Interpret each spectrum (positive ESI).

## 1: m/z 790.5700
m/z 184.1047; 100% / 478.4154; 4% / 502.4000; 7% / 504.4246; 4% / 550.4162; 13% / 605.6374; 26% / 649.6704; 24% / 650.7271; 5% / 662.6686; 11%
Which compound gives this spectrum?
Ion formula probably C46H81NO7P+. This scan alone may not settle the call. Much of the strong signal is not assigned to this ion. Eluted at 1154 s.

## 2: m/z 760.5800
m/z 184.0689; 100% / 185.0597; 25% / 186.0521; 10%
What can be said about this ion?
Ion formula probably C42H83NO8P+. Another ion of the same compound would help confirm this. Eluted at 1158 s.

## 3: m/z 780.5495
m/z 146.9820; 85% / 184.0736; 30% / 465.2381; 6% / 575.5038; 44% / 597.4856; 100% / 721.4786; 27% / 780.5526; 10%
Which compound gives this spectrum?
C42H80NNaO8P+; most likely C42H80NO8P as [M+Na]+. No structure assigned. Likely class: Glycerophospholipids. (p = 0.83). Eluted at 1162 s.
Peak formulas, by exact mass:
146.9820 = C2H5NaO4P+
465.2381 = C23H39NaO6P+
721.4786 = C39H71NaO8P+
780.5526 = precursor

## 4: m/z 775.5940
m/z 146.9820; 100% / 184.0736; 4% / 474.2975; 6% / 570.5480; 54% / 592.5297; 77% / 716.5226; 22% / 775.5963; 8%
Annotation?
Ion formula probably C42H84N2O8P+. This scan alone may not settle the call. (p = 0.73). Eluted at 1167 s.
Peak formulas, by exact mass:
184.0736 = C5H15NO4P+
474.2975 = C24H45NO6P+
592.5297 = C37H70NO4+
716.5226 = C39H75NO8P+
775.5963 = precursor

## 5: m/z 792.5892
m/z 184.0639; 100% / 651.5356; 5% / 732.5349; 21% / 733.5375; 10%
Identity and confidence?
Likely the lipid PC 38:4 (C46H84NO8P, [M+H-H2O]+). This scan alone may not settle the call. (p = 0.74). Eluted at 1173 s.
Peak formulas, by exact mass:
732.5349 = C43H75NO6P+

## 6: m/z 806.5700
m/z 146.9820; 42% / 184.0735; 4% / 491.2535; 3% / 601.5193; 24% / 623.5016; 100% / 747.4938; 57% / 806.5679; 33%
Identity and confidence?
Likely the lipid PC 36:3 (C44H82NO8P, [M+Na]+). (p = 0.83). Eluted at 1176 s.
Peak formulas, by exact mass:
146.9820 = C2H5NaO4P+
747.4938 = C41H73NaO8P+
806.5679 = precursor

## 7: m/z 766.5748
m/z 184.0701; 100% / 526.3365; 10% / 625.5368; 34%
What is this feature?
Ion formula C44H81NO7P+; adduct and structure open. Eluted at 1181 s.

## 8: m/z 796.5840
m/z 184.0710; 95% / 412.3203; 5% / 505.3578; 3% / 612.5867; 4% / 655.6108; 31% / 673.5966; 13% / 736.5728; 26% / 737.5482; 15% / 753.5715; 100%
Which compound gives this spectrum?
Ion formula probably C45H83NO8P+. Eluted at 1197 s.

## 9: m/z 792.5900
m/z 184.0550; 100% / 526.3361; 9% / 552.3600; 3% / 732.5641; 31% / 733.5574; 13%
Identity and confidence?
Ion formula probably C46H83NO7P+. This scan alone may not settle the call. Much of the strong signal is not assigned to this ion. Eluted at 1199 s.

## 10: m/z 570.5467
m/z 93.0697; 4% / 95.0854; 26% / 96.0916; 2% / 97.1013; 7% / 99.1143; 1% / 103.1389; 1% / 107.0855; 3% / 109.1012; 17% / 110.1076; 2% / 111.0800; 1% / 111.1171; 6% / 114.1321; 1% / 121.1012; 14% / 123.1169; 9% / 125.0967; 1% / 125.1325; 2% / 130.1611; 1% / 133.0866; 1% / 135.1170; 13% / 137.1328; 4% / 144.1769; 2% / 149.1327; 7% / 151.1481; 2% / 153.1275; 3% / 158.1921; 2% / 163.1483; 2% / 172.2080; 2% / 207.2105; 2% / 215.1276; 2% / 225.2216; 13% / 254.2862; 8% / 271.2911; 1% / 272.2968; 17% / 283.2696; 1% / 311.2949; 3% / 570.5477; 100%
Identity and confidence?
Small ions: 163.1483 C12H19+, 153.1275 C10H17O+, 151.1481 C11H19+, 149.1327 C11H17+, 137.1328 C10H17+, 135.1170 C10H15+, 125.1325 C9H17+, 123.1169 C9H15+, 121.1012 C9H13+, 111.1171 C8H15+, 109.1012 C8H13+, 107.0855 C8H11+, 97.1013 C7H13+, 95.0854 C7H11+, 93.0697 C7H9+. Eluted at 1200 s.

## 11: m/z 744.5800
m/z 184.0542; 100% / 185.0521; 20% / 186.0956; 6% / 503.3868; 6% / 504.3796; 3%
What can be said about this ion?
Ion formula probably C42H81NO7P+. What was isolated is the M+2 isotope of that ion. Eluted at 1202 s.

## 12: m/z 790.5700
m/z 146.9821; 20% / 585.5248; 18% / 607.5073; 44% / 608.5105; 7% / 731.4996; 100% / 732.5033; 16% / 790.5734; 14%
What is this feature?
C44H82NNaO7P+; most likely C44H82NO7P as [M+Na]+. No structure assigned. (p = 0.74). Eluted at 1202 s.
Peak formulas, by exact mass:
146.9821 = C2H5NaO4P+
731.4996 = C41H73NaO7P+
790.5734 = precursor

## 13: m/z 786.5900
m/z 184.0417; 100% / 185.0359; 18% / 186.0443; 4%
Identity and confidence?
Ion formula probably C44H83NO8P+. What was isolated is the M+2 isotope of that ion. Eluted at 1205 s.

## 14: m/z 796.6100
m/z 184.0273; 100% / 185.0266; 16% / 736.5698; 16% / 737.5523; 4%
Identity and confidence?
Ion formula probably C46H85NO7P+. What was isolated is the M+2 isotope of that ion. Eluted at 1209 s.

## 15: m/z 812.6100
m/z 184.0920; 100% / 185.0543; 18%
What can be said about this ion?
Ion formula probably C46H85NO8P+. What was isolated is the M+2 isotope of that ion. Eluted at 1213 s.

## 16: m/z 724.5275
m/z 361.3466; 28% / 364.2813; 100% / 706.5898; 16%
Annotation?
Ion formula probably C41H75NO7P+. This scan alone may not settle the call. Eluted at 1215 s.

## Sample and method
Organism: Homo sapiens
MS platform: LTQ Velos ETD
Material: blood plasma
Method: LC-MS/MS lipidomics positive mode
Clinical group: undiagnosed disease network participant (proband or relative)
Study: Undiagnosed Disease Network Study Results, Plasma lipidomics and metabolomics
